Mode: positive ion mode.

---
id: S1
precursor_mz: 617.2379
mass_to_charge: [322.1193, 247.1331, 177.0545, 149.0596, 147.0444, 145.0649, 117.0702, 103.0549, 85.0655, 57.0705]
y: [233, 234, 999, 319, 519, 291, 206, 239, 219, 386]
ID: Fragments with one fitting formula: 117.0702 C9H9+. CE 27.5.

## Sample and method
Organism listed for the study: Ginkgo biloba
Mass spectrometer: Q Exactive
Dataset: Reference metabolome of Ginkgo biloba, several tissues, redundant spectra removed
